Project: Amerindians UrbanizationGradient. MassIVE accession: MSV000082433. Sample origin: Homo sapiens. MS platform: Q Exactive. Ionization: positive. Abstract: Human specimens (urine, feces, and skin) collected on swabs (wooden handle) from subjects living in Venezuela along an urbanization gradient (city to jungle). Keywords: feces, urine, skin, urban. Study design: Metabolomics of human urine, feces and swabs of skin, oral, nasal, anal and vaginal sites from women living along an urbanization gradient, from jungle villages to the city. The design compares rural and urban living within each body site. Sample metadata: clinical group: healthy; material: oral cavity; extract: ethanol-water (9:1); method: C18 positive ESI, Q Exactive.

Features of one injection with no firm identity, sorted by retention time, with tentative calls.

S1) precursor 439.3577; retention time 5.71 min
81.0688/6
95.0841/11
107.0840/4
109.0997/6
121.0995/5
123.1152/3
135.1169/5 C10H15+
149.1326/3 C11H17+
175.1482/4 C13H19+
259.2054/12 C18H27O+
283.2055/4 C20H27O+
409.3467/28 C29H45O+ loss of CH2O
421.3471/27 C30H45O+ loss of H2O
439.3577/100 precursor
Identity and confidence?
Ion formula probably C30H47O2+. A better scan would help confirm this.

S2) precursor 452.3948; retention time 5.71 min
57.0704/15 C4H9+
69.0702/4
71.0859/19 C5H11+
81.0701/5 C6H9+
83.0857/4
85.1013/12 C6H13+
89.0598/100
95.0856/7 C7H11+
97.1012/4 C7H13+
133.0860/59
151.0966/5 C6H15O4+
177.1123/10
239.1490/38 C10H23O6+
435.3700/9 C24H51O6+ loss of NH3
Identity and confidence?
Tentatively CCCCCCCCCCCCCCOCCOCCOCCOCCOCCO or a related isomer (C24H50O6, [M+NH4]+). Class: Organooxygen compounds.
Possible structures for C24H50O6 [M+NH4]+ (probability): CCCCCCCCCCCCCCOCCOCCOCCOCCOCCO 0.55; not listed 0.45

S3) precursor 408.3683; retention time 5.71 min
57.0704/19 C4H9+
71.0859/19 C5H11+
81.0701/9 C6H9+
83.0857/6 C6H11+
85.1013/12 C6H13+
89.0598/100
95.0856/11 C7H11+
107.0703/8 C4H11O3+
109.1013/7 C8H13+
133.0860/45
151.0966/8 C6H15O4+
177.1123/9
195.1228/68 C8H19O5+
391.3463/12
Which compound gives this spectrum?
Tentatively 2-[2-[2-(2-tetradecoxyethoxy)ethoxy]ethoxy]ethanol, CCCCCCCCCCCCCCOCCOCCOCCOCCO or a related isomer (C22H46O5, [M+NH4]+). Class: Organooxygen compounds.
Possible structures for C22H46O5 [M+NH4]+ (probability): 2-[2-[2-(2-tetradecoxyethoxy)ethoxy]ethoxy]ethanol, CCCCCCCCCCCCCCOCCOCCOCCOCCO 0.67; not listed 0.33

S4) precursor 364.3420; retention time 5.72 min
57.0704/22 C4H9+
69.0702/5 C5H9+
71.0859/20 C5H11+
81.0702/5 C6H9+
83.0857/5 C6H11+
85.1013/13 C6H13+
89.0598/100
95.0856/7 C7H11+
97.1013/4 C7H13+
107.0703/7 C4H11O3+
109.1013/4 C8H13+
133.0860/22
151.0966/86 C6H15O4+
347.3193/7
Annotation?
Tentatively 2-[2-(2-tetradecoxyethoxy)ethoxy]ethanol, CCCCCCCCCCCCCCOCCOCCOCCO or a related isomer (C20H42O4, [M+NH4]+). Class: Organooxygen compounds.
Possible structures for C20H42O4 [M+NH4]+ (probability): 2-[2-(2-tetradecoxyethoxy)ethoxy]ethanol, CCCCCCCCCCCCCCOCCOCCOCCO 0.59; not listed 0.41

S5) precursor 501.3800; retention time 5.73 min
57.0704/11 C4H9+
71.0859/10 C5H11+
81.0701/24 C6H9+
83.0858/9 C6H11+
87.0442/13 C4H7O2+
93.0699/11 C7H9+
95.0492/10 C6H7O+
95.0856/19 C7H11+
99.0442/11 C5H7O2+
107.0856/9 C8H11+
109.1012/13 C8H13+
191.1066/17 C12H15O2+
209.1174/11 C12H17O3+
501.3765/100 precursor
Annotation?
Ion formula probably C28H53O7+.

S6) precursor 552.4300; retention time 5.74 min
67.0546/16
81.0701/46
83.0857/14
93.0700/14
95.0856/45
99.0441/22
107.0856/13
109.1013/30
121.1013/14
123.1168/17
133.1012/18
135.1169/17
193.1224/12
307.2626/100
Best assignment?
Low-mass fragments fit 135.1169 C10H15+, 123.1168 C9H15+, 109.1013 C8H13+, 107.0856 C8H11+, 95.0856 C7H11+, 93.0700 C7H9+, 83.0857 C6H11+, 81.0701 C6H9+, 67.0546 C5H7+.

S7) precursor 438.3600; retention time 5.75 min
69.0703/24 C5H9+
81.0701/41 C6H9+
83.0857/29 C6H11+
93.0700/22 C7H9+
95.0856/53 C7H11+
97.1012/29 C7H13+
99.0441/23 C5H7O2+
109.1012/37 C8H13+
121.1011/26
235.1691/29 C15H23O2+
375.3260/93 C25H43O2+ loss of CH5NO2
385.3103/100 C26H41O2+ loss of 2 H2O + NH3
403.3202/64 C26H43O3+ loss of H2O + NH3
421.3374/28
What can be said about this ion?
Ion C26H48NO4+, likely [M+NH4]+ of C26H44O4; structure open. A better scan would help confirm this.

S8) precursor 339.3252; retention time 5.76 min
57.0704/100 C4H9+
69.0702/62 C5H9+
71.0859/92 C5H11+
81.0701/62 C6H9+
83.0857/62 C6H11+
85.1013/59 C6H13+
95.0856/64 C7H11+
97.0649/31 C6H9O+
97.1012/52 C7H13+
109.1013/41 C8H13+
121.1012/45
135.1167/46 C10H15+
149.1326/33 C11H17+
321.3142/27 C22H41O+ loss of H2O
Best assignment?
Tentatively 8-hydroxydocosanoic acid, CCCCCCCCCCCCCCC(O)CCCCCCC(=O)O or a related isomer (C22H44O3, [M+H-H2O]+). Class: Fatty Acyls.

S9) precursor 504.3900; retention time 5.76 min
57.0704/48 C4H9+
81.0700/33 C6H9+
83.0857/52 C6H11+
95.0856/39 C7H11+
109.1012/31 C8H13+
111.0805/28 C7H11O+
127.1117/24 C8H15O+
175.0970/34 C8H15O4+
201.1483/25 C11H21O3+
213.1123/82 C11H17O4+
231.1226/34 C11H19O5+
313.2730/46 C19H37O3+
463.3183/100
469.3520/82 C27H49O6+ loss of H2O + NH3
What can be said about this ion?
Ion formula C27H54NO7+; adduct and structure open. Class: Glycerolipids.

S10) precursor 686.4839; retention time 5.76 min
67.0546/14 C5H7+
81.0701/23 C6H9+
83.0857/22 C6H11+
93.0700/14 C7H9+
95.0856/14 C7H11+
97.1012/51 C7H13+
107.0855/20 C8H11+
109.1013/14 C8H13+
125.0961/64
189.1122/49 C9H17O4+
227.1280/100 C12H19O4+
397.2223/25 C21H33O7+
415.2329/28 C21H35O8+
481.3528/37 C28H49O6+
Best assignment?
Ion formula probably C37H68NO10+.

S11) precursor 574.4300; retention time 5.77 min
57.0704/23 C4H9+
81.0701/25 C6H9+
95.0856/28 C7H11+
109.1012/27 C8H13+
111.0441/30 C6H7O2+
121.1012/23
163.1118/46 C11H15O+
181.1223/52 C11H17O2+
191.1067/52 C12H15O2+
227.1279/63 C12H19O4+
283.1536/85 C15H23O5+
301.1639/36 C15H25O6+
313.2730/100 C19H37O3+
539.3940/74 C31H55O7+ loss of H2O + NH3
Which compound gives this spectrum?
Ion formula probably C31H60NO8+.

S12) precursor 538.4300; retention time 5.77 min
57.0704/6 C4H9+
71.0859/6 C5H11+
81.0701/8 C6H9+
89.0598/9
93.0699/6 C7H9+
95.0856/7 C7H11+
99.0440/8 C5H7O2+
109.1013/5 C8H13+
143.1068/49 C8H15O2+
171.1381/11 C10H19O2+
264.2684/38 C18H34N+
282.2781/8 C18H36NO+
283.2627/100 C18H35O2+
284.2660/6
Annotation?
Ion formula probably C28H60NO8+. A better scan would help confirm this.

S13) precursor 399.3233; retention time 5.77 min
57.0704/35 C4H9+
69.0702/48 C5H9+
71.0859/29 C5H11+
81.0701/33 C6H9+
83.0857/24 C6H11+
95.0855/47 C7H11+
97.0649/73 C6H9O+
109.1012/30 C8H13+
115.0754/27 C6H11O2+
125.0597/64 C7H9O2+
143.0703/36
341.2843/100 C24H37O+ loss of C3H6O
381.3161/25 C27H41O+ loss of H2O
399.3246/28 precursor
What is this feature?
Ion C27H43O2+, likely [M+H]+ of C27H42O2; structure open.

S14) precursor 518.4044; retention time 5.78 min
57.0704/21 C4H9+
71.0859/18 C5H11+
81.0701/16 C6H9+
83.0857/18 C6H11+
95.0856/19 C7H11+
97.1012/45 C7H13+
107.0855/12 C8H11+
109.1011/12 C8H13+
125.0961/60
189.1121/52 C9H17O4+
227.1279/100 C12H19O4+
245.1383/52 C12H21O5+
313.2730/68 C19H37O3+
483.3676/62 C28H51O6+ loss of H2O + NH3
What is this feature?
Ion formula probably C28H56NO7+.

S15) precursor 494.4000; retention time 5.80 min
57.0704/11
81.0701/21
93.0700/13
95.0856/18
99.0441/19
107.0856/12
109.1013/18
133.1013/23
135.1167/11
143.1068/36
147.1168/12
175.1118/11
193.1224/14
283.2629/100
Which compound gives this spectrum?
Formula candidates: C33H52NO2+ (100% of fragment height). If C33H52NO2+: fragments: 283.2629 C18H35O2+, 193.1224 C12H17O2+, 175.1118 C12H15O+, 147.1168 C11H15+, 143.1068 C8H15O2+, 135.1167 C10H15+, 109.1013 C8H13+, 107.0856 C8H11+, 99.0441 C5H7O2+, 95.0856 C7H11+, 93.0700 C7H9+, 81.0701 C6H9+, 57.0704 C4H9+.
